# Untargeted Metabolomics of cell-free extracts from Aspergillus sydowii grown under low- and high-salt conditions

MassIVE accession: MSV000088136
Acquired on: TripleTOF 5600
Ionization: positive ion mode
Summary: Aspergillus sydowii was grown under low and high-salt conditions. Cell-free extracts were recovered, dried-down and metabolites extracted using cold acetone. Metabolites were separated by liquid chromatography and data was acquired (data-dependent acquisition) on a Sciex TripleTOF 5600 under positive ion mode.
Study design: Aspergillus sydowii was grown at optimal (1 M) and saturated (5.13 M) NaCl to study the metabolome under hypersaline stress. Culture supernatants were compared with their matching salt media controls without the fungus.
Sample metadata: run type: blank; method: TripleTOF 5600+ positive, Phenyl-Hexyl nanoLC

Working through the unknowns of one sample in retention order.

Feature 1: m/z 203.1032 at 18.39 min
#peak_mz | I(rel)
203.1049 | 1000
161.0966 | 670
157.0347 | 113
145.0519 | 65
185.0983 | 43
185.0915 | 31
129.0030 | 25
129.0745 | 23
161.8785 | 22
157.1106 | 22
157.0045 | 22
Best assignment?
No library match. No formula scored well.

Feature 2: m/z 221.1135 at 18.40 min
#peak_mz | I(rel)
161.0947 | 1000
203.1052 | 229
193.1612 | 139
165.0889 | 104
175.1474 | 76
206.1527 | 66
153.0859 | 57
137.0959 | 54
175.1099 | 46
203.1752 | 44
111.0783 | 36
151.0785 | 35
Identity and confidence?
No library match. No formula scored well. Mass differences fit H2O to 203.1052, C2H4O2 to 161.0947.

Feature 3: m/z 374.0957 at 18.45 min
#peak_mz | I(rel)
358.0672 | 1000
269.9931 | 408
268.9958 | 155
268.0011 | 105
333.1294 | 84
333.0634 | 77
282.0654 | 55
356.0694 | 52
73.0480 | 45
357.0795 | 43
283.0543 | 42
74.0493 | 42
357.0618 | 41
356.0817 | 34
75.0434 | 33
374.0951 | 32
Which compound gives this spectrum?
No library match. Tentative formulas, best first: C17H16N3O7+ 0.18.

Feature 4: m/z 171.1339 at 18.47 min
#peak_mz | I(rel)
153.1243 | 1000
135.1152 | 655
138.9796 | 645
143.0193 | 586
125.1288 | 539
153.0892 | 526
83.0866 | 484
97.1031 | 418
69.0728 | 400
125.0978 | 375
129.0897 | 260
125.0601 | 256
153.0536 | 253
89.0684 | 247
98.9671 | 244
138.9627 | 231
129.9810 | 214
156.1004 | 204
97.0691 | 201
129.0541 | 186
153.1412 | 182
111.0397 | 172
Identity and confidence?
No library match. No formula scored well. Mass differences fit H2O to 153.1243, CH2O2 to 125.1288.

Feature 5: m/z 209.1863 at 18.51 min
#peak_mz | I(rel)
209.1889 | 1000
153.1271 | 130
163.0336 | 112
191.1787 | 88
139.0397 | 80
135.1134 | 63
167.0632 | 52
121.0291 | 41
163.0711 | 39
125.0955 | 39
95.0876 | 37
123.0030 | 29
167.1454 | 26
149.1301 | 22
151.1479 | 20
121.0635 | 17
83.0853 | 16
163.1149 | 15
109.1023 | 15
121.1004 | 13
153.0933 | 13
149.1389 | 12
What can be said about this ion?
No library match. No formula scored well. Small ions: 149.1389 C5H17N4O+.

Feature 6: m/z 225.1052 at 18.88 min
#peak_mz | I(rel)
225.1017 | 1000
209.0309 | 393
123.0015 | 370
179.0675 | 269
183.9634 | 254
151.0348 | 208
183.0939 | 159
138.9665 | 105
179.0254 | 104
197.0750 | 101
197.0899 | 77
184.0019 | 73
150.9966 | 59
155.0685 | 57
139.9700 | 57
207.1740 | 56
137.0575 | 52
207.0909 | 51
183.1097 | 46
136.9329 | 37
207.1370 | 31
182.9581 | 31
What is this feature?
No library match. No formula scored well. Mass differences fit C2H4 to 197.0750, C2H2O to 183.0939.

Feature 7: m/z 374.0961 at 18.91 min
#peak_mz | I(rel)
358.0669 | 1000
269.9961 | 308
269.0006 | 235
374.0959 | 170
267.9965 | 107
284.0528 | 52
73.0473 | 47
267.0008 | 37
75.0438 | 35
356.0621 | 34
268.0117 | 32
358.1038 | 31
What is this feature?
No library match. Tentative formulas, best first: C15H18F2N3O4S+ 0.60. If right, neutral C15H17F2N3O4S, [M+H]+. Under C15H18F2N3O4S+: peaks explained: 358.0669 C14H14F2N3O4S+, 269.9961 C9H5FN3O4S+, 269.0006 C10H6FN2O4S+.

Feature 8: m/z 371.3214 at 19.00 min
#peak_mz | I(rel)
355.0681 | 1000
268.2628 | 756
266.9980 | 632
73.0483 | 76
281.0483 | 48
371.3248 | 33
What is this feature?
Likely siloxane background ion.

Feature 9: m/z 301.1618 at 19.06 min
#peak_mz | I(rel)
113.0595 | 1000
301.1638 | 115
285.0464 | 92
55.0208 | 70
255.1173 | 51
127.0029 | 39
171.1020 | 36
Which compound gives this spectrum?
Tentative composition C15H25O6+. Another ion of the same compound would help confirm this.

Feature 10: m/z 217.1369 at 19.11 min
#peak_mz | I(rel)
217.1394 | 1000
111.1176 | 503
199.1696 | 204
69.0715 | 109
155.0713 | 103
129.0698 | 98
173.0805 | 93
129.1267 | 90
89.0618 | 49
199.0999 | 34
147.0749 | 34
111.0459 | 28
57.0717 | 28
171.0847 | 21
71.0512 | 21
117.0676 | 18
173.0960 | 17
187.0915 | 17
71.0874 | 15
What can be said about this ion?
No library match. No formula scored well. Small ions: 111.1176 C8H15+, 69.0715 C5H9+, 57.0717 C4H9+.

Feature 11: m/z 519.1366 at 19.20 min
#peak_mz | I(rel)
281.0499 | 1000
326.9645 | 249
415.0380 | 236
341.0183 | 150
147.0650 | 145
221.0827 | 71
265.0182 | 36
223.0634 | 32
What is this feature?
Likely siloxane background ion.

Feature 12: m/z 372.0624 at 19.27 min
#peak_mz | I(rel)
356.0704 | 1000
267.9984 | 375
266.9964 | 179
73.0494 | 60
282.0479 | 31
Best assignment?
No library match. No formula scored well.

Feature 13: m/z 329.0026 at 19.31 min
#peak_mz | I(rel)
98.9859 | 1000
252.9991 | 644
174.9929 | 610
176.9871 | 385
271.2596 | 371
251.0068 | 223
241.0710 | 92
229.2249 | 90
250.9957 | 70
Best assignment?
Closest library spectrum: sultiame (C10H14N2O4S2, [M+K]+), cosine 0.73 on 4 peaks; too weak to name it. Tentative formulas, best first: C10H11NaO9P+ 0.17.

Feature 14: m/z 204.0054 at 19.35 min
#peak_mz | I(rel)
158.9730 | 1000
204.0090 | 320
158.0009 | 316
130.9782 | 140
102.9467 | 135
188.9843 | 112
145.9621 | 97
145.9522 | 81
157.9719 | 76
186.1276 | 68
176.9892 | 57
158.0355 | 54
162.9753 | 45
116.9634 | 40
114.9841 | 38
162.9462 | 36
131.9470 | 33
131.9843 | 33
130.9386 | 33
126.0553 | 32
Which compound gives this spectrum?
Likely inorganic or metal-containing ion.

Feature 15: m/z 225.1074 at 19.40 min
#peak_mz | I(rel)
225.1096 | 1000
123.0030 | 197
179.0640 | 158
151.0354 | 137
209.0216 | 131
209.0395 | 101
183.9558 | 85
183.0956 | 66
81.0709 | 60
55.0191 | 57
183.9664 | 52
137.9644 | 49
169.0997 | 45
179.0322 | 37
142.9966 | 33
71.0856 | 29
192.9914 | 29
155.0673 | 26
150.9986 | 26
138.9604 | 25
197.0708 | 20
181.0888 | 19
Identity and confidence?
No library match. No formula scored well. Mass differences fit C2H2O to 183.0956. Small ions: 81.0709 C6H9+, 71.0856 C5H11+, 55.0191 C3H3O+.

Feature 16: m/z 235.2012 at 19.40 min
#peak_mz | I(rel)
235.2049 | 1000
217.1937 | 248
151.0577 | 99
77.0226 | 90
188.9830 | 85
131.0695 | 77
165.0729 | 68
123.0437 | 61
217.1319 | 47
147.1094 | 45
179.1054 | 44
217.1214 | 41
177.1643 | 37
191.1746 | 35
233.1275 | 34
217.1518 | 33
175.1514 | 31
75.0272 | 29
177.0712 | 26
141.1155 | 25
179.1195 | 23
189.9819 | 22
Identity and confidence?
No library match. No formula scored well. Small ions: 77.0226 C2H5O3+.

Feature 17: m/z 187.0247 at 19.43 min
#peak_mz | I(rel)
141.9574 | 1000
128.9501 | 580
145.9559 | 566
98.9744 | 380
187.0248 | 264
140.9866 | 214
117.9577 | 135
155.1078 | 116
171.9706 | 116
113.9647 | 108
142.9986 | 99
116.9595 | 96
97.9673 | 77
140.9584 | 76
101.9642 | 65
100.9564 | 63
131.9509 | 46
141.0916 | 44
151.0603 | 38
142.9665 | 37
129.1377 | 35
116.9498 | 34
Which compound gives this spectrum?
Likely inorganic or metal-containing ion.

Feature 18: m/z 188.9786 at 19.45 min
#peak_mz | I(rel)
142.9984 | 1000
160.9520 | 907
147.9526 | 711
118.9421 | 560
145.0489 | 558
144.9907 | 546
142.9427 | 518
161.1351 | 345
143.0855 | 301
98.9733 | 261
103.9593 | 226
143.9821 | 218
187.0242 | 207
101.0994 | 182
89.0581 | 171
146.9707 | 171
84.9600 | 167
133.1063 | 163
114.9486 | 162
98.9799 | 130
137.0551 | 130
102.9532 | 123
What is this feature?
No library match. No formula scored well. Mass differences fit CO2 to 144.9907.

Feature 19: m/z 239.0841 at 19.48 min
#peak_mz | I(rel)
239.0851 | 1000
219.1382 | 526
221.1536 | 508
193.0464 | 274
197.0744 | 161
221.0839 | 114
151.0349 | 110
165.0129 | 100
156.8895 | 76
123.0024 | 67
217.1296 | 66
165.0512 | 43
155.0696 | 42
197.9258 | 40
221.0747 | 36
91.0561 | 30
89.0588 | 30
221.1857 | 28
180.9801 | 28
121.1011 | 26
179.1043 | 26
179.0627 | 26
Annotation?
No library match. No formula scored well. Mass differences fit C2H2O to 197.0744.

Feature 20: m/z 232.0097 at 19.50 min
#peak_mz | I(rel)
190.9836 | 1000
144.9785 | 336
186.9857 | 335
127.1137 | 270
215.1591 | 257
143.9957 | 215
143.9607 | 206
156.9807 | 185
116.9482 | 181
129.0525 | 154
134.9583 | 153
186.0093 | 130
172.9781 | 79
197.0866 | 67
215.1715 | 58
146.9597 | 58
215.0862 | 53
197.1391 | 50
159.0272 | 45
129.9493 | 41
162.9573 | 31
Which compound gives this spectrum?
Likely inorganic or metal-containing ion.

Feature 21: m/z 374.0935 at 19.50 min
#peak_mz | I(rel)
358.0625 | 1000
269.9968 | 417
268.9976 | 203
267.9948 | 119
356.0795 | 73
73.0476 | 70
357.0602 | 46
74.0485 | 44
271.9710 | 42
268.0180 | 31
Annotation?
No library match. Tentative formulas, best first: C18H17FN3O3S+ 0.58. If right, neutral C18H16FN3O3S, [M+H]+.

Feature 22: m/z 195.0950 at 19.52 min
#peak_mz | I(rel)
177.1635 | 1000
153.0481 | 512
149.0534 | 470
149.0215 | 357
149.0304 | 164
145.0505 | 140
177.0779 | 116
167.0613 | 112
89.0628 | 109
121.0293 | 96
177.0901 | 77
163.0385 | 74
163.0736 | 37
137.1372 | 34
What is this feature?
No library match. No formula scored well. Mass differences fit C3H6 to 153.0481, C2H6O to 149.0534.
